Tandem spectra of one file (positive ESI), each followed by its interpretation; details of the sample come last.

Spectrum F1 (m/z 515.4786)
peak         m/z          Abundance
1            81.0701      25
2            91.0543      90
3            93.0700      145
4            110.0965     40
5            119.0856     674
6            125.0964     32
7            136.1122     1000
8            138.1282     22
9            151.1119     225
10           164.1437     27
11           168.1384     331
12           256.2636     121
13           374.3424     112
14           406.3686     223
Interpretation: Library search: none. Ranked ion formulas (unconfirmed): C30H63N2O4+ 0.26. Small ions: 168.1384 C10H18NO+, 151.1119 C10H15O+, 136.1122 C9H14N+, 119.0856 C9H11+, 93.0700 C7H9+, 91.0543 C7H7+. RT 734 s.

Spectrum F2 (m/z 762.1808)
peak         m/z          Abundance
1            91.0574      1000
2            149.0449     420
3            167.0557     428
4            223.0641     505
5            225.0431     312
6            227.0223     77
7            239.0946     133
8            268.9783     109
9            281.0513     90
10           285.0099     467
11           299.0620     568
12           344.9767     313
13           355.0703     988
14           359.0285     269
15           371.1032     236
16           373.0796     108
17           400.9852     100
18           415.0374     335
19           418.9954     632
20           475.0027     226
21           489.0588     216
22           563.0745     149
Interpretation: Reads as siloxane background ion. Estimated probability 0.95. RT 734 s.

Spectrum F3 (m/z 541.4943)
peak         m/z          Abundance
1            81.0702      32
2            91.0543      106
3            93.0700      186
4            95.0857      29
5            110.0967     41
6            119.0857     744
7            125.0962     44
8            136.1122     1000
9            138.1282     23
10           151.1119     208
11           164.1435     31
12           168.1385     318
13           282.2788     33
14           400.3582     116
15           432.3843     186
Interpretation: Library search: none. Ranked ion formulas (unconfirmed): C32H65N2O4+ 0.69. If C32H65N2O4+: fragment formulas: 168.1385 C10H18NO+, 151.1119 C10H15O+, 136.1122 C9H14N+, 125.0962 C8H13O+, 119.0857 C9H11+, 110.0967 C7H12N+, 93.0700 C7H9+, 91.0543 C7H7+. RT 736 s.

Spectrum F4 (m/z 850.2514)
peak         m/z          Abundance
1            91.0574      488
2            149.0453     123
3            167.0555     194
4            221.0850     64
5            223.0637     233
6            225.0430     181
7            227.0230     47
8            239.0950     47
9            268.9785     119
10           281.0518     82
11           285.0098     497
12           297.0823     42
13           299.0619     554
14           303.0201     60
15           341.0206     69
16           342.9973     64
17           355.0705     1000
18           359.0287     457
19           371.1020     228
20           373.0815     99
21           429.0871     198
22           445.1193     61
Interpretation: Reads as siloxane background ion. Estimated probability 0.95. RT 737 s.

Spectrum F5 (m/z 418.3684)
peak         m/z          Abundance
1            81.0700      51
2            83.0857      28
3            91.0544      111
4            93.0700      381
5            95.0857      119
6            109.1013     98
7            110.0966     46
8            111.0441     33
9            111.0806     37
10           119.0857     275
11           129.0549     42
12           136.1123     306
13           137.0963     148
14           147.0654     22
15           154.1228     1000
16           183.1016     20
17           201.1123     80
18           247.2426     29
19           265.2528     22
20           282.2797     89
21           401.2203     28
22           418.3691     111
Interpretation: Ion formula probably C27H48NO2+. Estimated probability 0.60. RT 738 s.
Fragment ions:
81.0700 C6H9+
91.0544 C7H7+
93.0700 C7H9+
95.0857 C7H11+
109.1013 C8H13+
110.0966 C7H12N+
119.0857 C9H11+
136.1123 C9H14N+
137.0963 C9H13O+
154.1228 C9H16NO+
282.2797 C18H36NO+
418.3691 C27H48NO2+ (precursor)

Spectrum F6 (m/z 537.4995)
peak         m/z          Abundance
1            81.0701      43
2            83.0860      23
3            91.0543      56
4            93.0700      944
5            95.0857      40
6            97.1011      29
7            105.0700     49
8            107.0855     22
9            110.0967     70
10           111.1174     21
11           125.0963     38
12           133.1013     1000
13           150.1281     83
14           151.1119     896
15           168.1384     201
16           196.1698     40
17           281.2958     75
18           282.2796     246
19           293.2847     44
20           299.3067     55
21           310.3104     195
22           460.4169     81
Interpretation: Ion formula probably C33H65N2O3+. This ion alone may not settle the call. Estimated probability 0.66. RT 747 s.
Fragment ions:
81.0701 C6H9+
91.0543 C7H7+
93.0700 C7H9+
105.0700 C8H9+
110.0967 C7H12N+
133.1013 C10H13+
150.1281 C10H16N+
151.1119 C10H15O+
168.1384 C10H18NO+
281.2958 C18H37N2+
282.2796 C18H36NO+
293.2847 C20H37O+
299.3067 C18H39N2O+
310.3104 C20H40NO+
460.4169 C30H54NO2+ (loss of C3H11NO)

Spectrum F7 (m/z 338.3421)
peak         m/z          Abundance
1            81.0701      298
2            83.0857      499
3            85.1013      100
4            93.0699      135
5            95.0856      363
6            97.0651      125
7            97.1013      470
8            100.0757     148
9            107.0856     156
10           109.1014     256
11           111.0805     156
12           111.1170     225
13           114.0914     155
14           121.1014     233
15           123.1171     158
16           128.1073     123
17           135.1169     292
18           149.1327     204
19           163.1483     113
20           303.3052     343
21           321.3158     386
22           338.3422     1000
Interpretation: Likely formula C22H43NO ([M+H]+, ion C22H44NO+). Estimated probability 0.98. RT 748 s.
Fragment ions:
81.0701 C6H9+
83.0857 C6H11+
85.1013 C6H13+
93.0699 C7H9+
95.0856 C7H11+
97.0651 C6H9O+
97.1013 C7H13+
100.0757 C5H10NO+
107.0856 C8H11+
109.1014 C8H13+
111.0805 C7H11O+
111.1170 C8H15+
114.0914 C6H12NO+
121.1014 C9H13+
123.1171 C9H15+
128.1073 C7H14NO+
135.1169 C10H15+
149.1327 C11H17+
163.1483 C12H19+
303.3052 C22H39+ (loss of H2O + NH3)
321.3158 C22H41O+ (loss of NH3)
338.3422 C22H44NO+ (precursor)

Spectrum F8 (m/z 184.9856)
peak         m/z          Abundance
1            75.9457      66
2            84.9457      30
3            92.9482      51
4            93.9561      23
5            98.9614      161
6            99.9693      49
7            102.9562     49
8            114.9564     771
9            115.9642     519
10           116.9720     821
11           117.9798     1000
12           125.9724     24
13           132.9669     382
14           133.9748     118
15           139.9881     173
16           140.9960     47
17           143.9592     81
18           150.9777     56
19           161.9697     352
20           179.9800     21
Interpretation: Reads as inorganic or metal-containing ion. Estimated probability 0.80. RT 755 s.

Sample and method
Source given for the study: environmental samples
Acquired on: Q Exactive
Study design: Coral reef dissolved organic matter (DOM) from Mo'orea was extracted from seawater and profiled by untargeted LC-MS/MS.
Material: seawater DOM (PPL extract)
Method: Q Exactive LC-MS/MS, PPL extract
Setting: coral reef, Mo'orea
Dataset: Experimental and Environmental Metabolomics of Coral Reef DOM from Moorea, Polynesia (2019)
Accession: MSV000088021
